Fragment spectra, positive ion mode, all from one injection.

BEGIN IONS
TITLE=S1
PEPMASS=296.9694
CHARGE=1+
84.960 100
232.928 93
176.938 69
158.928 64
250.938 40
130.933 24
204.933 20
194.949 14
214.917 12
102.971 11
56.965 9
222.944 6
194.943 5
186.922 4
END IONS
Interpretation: Likely inorganic or metal-containing ion. Estimated probability 0.80. tR 1.5 min.

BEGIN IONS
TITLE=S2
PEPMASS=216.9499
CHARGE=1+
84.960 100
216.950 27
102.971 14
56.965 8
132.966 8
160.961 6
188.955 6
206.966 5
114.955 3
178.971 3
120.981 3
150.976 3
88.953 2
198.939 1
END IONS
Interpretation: Likely inorganic or metal-containing ion. Estimated probability 0.80. tR 1.4 min.

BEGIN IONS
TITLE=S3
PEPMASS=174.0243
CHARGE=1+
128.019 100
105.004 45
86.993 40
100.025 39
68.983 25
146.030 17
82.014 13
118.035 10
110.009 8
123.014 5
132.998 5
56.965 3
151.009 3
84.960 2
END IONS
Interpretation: Reads as magnesium adduct ion (MgC4H8NO5+). Estimated probability 0.90. tR 1.4 min.

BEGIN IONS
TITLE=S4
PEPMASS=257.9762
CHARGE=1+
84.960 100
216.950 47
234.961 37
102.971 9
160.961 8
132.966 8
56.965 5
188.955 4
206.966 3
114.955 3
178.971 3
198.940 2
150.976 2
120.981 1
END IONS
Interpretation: Likely inorganic or metal-containing ion. Estimated probability 0.80. tR 1.4 min.

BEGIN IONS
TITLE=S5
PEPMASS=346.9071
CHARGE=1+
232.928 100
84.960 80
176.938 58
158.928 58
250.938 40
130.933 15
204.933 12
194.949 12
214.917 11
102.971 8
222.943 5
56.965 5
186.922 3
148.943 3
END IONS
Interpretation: Likely inorganic or metal-containing ion. Estimated probability 0.80. tR 1.4 min.

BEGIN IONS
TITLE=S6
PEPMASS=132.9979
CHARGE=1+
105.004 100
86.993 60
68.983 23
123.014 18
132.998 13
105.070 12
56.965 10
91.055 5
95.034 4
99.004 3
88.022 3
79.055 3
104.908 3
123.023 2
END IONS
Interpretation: Reads as magnesium adduct ion (MgC2H5O5+). Estimated probability 0.97. tR 1.4 min.

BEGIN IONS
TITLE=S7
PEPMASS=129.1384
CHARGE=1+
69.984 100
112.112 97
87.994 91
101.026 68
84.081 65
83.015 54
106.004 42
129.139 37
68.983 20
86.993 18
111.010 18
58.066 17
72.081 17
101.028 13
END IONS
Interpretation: C7H17N2+; most likely C7H16N2 as [M+H]+. No structure assigned. Some main peaks are unassigned, so the spectrum may be mixed. tR 1.4 min.

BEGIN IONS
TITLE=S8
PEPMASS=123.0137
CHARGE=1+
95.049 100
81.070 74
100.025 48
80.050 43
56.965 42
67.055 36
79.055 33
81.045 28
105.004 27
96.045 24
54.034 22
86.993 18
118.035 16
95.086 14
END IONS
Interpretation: Reads as magnesium adduct ion (MgC2H6NO2Na+). A better scan would help confirm this. Estimated probability 0.77. tR 1.3 min.

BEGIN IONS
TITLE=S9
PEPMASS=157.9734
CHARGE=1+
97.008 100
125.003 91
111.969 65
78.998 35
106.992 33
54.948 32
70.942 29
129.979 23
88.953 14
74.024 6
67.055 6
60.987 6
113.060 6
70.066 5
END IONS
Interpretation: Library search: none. Formula: undetermined. Precursor loses CO to 129.979, CH2O2 to 111.969. tR 1.0 min.

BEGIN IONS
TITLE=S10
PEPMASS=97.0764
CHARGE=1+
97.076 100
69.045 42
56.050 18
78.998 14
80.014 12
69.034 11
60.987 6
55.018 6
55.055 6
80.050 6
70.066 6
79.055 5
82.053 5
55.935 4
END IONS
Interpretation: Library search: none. Formula: undetermined. Precursor loses NH3 to 80.050, HCN to 70.066, C2H4 to 69.045. Fragments with one fitting formula: 80.050 C5H6N+, 70.066 C4H8N+, 69.045 C3H5N2+, 56.050 C3H6N+, 55.055 C4H7+. tR 1.3 min.

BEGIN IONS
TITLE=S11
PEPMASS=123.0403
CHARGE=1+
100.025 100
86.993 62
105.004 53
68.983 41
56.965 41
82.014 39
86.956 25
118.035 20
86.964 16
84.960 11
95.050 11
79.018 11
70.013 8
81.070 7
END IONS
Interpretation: Reads as magnesium adduct ion (MgC4H7N2O+). Estimated probability 0.74. tR 1.4 min.

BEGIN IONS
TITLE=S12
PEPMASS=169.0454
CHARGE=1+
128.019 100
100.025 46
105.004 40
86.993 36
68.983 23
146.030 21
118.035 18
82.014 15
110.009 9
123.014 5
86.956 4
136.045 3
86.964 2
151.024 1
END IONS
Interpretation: Reads as magnesium adduct ion (MgC5H9N2O3+). Estimated probability 0.85. tR 1.4 min.

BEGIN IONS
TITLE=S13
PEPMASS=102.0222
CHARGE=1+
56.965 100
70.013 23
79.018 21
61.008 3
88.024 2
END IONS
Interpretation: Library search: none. Formula: undetermined. Precursor loses C2H7N to 56.965. tR 1.4 min.

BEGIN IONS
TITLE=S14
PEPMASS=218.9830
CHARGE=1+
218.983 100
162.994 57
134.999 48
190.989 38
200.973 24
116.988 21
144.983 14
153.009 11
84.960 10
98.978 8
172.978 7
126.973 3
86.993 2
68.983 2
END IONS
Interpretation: Ion formula probably C7H4N2NaO3S+. The call may need more than this one scan. Estimated probability 0.69. tR 1.4 min.
Peaks: 98.978 C3HNOS+•; 134.999 C4H4N2NaS+; 162.994 C5H4N2NaOS+; 190.989 C6H4N2NaO2S+; 218.983 precursor

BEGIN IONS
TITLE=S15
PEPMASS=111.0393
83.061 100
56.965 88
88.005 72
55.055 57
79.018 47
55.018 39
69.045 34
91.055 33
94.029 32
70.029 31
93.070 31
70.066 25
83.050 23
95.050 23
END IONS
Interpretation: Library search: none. Formula: undetermined. tR 0.9 min.

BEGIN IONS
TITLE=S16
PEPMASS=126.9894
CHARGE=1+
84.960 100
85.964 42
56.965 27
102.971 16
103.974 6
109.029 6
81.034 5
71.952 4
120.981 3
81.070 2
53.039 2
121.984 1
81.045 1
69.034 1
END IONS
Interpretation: Likely inorganic or metal-containing ion. Estimated probability 0.80. tR 1.4 min.

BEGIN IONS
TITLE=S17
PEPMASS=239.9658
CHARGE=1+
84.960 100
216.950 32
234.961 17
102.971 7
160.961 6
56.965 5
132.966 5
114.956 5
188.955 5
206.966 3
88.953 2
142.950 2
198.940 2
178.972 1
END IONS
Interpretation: Likely inorganic or metal-containing ion. Estimated probability 0.80. tR 1.4 min.

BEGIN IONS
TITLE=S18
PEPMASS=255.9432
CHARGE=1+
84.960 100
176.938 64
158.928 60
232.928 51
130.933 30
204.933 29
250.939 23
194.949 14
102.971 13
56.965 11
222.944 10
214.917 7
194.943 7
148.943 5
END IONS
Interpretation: Likely inorganic or metal-containing ion. Estimated probability 0.80. tR 1.4 min.

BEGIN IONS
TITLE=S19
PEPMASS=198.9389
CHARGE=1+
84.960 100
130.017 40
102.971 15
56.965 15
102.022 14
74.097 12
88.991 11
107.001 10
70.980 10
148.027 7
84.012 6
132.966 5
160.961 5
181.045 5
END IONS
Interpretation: Reads as calcium adduct ion (CaCH3O9+). Estimated probability 0.56. tR 1.5 min.

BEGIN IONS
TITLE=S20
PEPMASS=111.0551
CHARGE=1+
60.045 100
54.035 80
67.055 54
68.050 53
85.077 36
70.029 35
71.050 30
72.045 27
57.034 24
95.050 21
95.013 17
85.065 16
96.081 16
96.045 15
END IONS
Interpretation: The ion is C5H7N2O+. tR 1.1 min.

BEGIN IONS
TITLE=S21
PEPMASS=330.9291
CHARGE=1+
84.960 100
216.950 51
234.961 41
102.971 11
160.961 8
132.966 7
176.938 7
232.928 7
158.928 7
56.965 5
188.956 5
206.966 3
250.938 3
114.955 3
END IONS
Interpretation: Likely inorganic or metal-containing ion. Estimated probability 0.80. tR 1.5 min.

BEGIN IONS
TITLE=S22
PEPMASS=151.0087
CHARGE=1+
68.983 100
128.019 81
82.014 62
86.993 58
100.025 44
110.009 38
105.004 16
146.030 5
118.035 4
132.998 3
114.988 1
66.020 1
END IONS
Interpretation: Reads as magnesium adduct ion (MgC3H6NO3Na+). Estimated probability 0.81. tR 1.4 min.

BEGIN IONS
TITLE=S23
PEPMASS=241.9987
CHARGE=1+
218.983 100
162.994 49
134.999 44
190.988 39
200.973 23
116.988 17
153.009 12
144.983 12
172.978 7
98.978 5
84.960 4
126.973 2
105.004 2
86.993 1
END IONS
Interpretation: Likely inorganic or metal-containing ion. A better scan would help confirm this. Estimated probability 0.78. tR 1.4 min.

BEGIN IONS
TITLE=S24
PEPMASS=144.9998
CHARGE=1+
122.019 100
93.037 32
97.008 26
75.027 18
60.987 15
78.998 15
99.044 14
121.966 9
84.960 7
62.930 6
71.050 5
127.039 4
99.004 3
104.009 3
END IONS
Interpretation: Likely inorganic or metal-containing ion. A better scan would help confirm this. Estimated probability 0.78. tR 1.3 min.

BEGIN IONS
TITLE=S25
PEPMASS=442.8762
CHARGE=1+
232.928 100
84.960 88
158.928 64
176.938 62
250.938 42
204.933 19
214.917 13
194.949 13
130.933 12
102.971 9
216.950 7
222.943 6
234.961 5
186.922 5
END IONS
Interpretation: Likely inorganic or metal-containing ion. Estimated probability 0.80. tR 1.5 min.

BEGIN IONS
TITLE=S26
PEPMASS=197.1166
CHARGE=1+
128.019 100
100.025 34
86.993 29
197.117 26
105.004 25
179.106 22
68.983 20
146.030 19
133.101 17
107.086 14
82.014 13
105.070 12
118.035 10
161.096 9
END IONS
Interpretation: The ion is C11H17O3+. Some main peaks are unassigned, so the spectrum may be mixed. tR 1.4 min.

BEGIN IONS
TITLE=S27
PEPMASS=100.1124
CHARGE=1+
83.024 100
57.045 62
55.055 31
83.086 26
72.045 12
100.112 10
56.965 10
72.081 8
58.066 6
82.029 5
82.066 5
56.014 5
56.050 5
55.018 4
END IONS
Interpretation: Ion formula probably C6H14N+. tR 1.0 min.

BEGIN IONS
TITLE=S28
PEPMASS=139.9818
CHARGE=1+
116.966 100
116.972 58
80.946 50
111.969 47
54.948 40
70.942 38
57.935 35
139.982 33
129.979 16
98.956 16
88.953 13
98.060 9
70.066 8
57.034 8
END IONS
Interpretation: Likely inorganic or metal-containing ion. Estimated probability 0.80. tR 1.2 min.

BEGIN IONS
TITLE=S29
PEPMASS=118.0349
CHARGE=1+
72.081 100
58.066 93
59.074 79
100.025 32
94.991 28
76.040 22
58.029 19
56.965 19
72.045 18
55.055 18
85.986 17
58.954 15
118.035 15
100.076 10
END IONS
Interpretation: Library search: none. Formula: undetermined. Precursor loses H2O to 100.025. tR 1.4 min.

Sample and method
Source: Arabidopsis thaliana
Acquired on: Q Exactive
Study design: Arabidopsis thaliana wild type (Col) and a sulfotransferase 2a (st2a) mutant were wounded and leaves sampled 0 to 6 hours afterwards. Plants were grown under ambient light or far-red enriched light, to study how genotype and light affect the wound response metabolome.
This injection: setting: far-red enriched light; treatment: wounding; method: C18 reverse phase, positive ESI, Q Exactive; material: leaves; extract: methanol-water (1:1); genotype: sulfotransferase 2a mutant; time: 0 h after wounding
Project: Athaliana WT mutant 0-6h positive mode
